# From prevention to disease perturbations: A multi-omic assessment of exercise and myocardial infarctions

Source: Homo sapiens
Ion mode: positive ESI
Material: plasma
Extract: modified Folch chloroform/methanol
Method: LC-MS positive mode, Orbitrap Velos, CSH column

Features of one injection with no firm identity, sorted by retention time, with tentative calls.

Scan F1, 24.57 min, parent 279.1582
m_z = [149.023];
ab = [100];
label = ["C8H5O3+ (C8H18O lost)"]
Ion C16H23O4+, likely [M+H]+ of C16H22O4; structure open. Likely class: Benzene and substituted derivatives. A better scan would help confirm this. Confidence 0.81.
Candidates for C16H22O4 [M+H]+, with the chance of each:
  Dibutyl phthalate, CCCCOC(=O)c1ccccc1C(=O)OCCCC 0.25
  Diisobutyl phthalate, CC(C)COC(=O)c1ccccc1C(=O)OCC(C)C 0.07
  Octyl hydrogen phthalate, CCCCCCCCOC(=O)c1ccccc1C(=O)O 0.05
  not listed 0.63

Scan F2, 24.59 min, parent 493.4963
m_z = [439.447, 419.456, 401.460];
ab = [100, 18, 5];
Ion formula probably C33H65O2+. A better scan would help confirm this.

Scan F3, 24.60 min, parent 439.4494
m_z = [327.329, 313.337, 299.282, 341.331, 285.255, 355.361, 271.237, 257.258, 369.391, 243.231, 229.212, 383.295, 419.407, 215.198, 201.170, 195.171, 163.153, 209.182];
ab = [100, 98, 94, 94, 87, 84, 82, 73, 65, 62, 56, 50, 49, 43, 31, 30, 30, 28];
Composition C29H59O2+; not identified further. A better scan would help confirm this. Some main peaks are unassigned, so the spectrum may be mixed.

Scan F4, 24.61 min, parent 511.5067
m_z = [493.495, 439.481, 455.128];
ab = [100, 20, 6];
Ion formula probably C33H67O3+. A better scan would help confirm this.

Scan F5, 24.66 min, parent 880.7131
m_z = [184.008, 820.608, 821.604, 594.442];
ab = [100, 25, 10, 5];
Tentatively the lipid PC 44:2 (C52H100NO8P, [M+H-H2O]+). Confidence 0.58.

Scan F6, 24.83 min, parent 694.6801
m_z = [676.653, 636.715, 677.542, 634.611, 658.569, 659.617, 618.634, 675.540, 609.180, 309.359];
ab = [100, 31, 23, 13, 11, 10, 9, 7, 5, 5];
Reads as inorganic or metal-containing ion. Confidence 0.65.

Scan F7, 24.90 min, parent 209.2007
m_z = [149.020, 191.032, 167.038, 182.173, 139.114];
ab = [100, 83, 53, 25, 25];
Composition C13H25N2+; not identified further. A better scan would help confirm this. Some main peaks are unassigned, so the spectrum may be mixed.

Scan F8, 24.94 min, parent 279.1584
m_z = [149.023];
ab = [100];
label = ["C8H5O3+ (C8H18O lost)"]
Ion C16H23O4+, likely [M+H]+ of C16H22O4; structure open. Likely class: Benzene and substituted derivatives. Confidence 0.77.
Candidates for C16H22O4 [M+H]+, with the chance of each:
  Dibutyl phthalate, CCCCOC(=O)c1ccccc1C(=O)OCCCC 0.27
  Diisobutyl phthalate, CC(C)COC(=O)c1ccccc1C(=O)OCC(C)C 0.06
  Octyl hydrogen phthalate, CCCCCCCCOC(=O)c1ccccc1C(=O)O 0.05
  not listed 0.62

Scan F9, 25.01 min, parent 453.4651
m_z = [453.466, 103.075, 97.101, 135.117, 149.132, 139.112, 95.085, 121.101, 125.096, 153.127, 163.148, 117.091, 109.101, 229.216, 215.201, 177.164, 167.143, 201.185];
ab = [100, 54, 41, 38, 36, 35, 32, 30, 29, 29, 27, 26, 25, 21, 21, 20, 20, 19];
label = ["precursor", "C5H11O2+", "C7H13+", "C10H15+", "C11H17+", "C9H15O+", "C7H11+", "C9H13+", "C8H13O+", "C10H17O+", "C12H19+", "C6H13O2+", "C8H13+", "C14H29O2+", "C13H27O2+", "C13H21+", "C11H19O+", "C12H25O2+"]
Ion formula probably C30H61O2+. Confidence 0.81.

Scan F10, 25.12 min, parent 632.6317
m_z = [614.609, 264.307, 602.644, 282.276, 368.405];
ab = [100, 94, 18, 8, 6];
Composition C42H82NO2+; not identified further. A better scan would help confirm this. Some main peaks are unassigned, so the spectrum may be mixed.

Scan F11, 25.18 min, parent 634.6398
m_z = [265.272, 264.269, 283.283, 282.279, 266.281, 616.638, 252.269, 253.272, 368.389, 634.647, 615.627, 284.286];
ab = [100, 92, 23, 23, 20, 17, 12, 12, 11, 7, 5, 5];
Reads as inorganic or metal-containing ion. A better scan would help confirm this. Confidence 0.78.

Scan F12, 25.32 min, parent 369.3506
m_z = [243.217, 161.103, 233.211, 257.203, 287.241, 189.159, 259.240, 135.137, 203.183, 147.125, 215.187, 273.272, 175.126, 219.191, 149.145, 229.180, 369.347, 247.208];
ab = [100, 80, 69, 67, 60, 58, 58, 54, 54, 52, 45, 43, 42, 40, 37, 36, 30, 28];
Ion formula probably C27H45+. A better scan would help confirm this. Some main peaks are unassigned, so the spectrum may be mixed.

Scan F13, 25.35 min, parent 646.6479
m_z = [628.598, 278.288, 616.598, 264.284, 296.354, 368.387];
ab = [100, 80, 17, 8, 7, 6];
Ion formula probably C43H84NO2+. Some main peaks are unassigned, so the spectrum may be mixed.

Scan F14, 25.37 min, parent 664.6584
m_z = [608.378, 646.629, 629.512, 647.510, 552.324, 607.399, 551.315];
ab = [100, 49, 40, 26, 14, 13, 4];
Ion formula probably C43H86NO3+. Some main peaks are unassigned, so the spectrum may be mixed.

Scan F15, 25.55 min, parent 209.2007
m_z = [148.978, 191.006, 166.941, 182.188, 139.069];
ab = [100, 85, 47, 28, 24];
Composition C13H25N2+; not identified further. A better scan would help confirm this. Some main peaks are unassigned, so the spectrum may be mixed.

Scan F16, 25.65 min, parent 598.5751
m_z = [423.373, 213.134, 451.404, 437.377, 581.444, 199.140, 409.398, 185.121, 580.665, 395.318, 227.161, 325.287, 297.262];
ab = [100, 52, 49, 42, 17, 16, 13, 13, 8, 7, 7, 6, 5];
Ion formula probably C37H76NO4+. Some main peaks are unassigned, so the spectrum may be mixed.

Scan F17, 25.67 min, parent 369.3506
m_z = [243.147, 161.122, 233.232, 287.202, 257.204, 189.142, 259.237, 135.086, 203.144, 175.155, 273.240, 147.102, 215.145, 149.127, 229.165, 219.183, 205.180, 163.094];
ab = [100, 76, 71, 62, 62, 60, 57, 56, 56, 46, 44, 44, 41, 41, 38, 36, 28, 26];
Ion formula probably C27H45+. A better scan would help confirm this. Some main peaks are unassigned, so the spectrum may be mixed.

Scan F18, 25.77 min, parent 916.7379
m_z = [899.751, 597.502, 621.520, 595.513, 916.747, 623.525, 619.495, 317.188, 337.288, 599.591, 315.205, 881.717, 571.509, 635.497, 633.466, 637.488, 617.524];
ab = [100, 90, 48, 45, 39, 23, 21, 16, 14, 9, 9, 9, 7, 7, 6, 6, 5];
label = ["", "C43H65O+", "", "C43H65N+•", "precursor", "C38H71O6+", "C38H67O6+", "C23H25O+", "C25H37+", "", "", "", "C38H67O3+", "", "", "", ""]
Ion formula probably C59H98NO6+. Likely class: Glycerolipids. Confidence 0.76.

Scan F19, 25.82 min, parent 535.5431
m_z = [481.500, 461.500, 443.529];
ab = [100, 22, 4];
label = ["C32H65O2+ (C4H6 lost)", "", ""]
Ion formula probably C36H71O2+. A better scan would help confirm this. Confidence 0.85.
Candidates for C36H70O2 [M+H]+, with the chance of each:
  octadecyl octadec-10-enoate, CCCCCCCC=CCCCCCCCCC(=O)OCCCCCCCCCCCCCCCCCC 0.05
  tetradecyl (Z)-docos-13-enoate, CCCCCCCCC=CCCCCCCCCCCCC(=O)OCCCCCCCCCCCCCC 0.04
  [(Z)-docos-13-enyl] tetradecanoate, CCCCCCCCC=CCCCCCCCCCCCCOC(=O)CCCCCCCCCCCCC 0.03
  not listed 0.88

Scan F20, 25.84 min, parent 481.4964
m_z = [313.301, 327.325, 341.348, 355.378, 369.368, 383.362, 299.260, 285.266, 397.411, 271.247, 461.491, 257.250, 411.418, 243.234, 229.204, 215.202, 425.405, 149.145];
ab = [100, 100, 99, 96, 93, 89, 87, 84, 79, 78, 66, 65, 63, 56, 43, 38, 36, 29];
Ion formula probably C32H65O2+. A better scan would help confirm this. Some main peaks are unassigned, so the spectrum may be mixed.

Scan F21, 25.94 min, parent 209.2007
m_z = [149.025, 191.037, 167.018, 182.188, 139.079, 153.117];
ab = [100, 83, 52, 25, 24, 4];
Composition C13H25N2+; not identified further. A better scan would help confirm this. Some main peaks are unassigned, so the spectrum may be mixed.

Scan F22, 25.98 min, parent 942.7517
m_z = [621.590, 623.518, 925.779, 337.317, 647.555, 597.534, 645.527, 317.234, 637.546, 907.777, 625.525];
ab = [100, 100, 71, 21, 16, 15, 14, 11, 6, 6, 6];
Ion formula probably C61H100NO6+. A better scan would help confirm this.

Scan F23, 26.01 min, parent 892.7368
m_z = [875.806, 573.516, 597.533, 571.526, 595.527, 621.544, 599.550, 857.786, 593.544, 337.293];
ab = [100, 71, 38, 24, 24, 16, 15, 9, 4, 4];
Ion formula probably C57H98NO6+.

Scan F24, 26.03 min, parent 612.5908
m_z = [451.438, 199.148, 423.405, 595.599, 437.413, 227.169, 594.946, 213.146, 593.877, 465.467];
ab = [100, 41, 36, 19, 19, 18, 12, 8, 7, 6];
label = ["", "C15H19+", "", "", "", "", "", "", "", "C31H61O2+ (C7H17NO2 lost)"]
Ion formula probably C38H78NO4+. Confidence 0.83.

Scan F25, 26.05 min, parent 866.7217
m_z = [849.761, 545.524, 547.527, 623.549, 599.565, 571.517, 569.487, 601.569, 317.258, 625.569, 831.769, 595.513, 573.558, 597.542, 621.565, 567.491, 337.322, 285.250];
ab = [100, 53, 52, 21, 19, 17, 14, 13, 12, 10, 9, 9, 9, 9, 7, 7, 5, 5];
Ion formula probably C55H96NO6+.
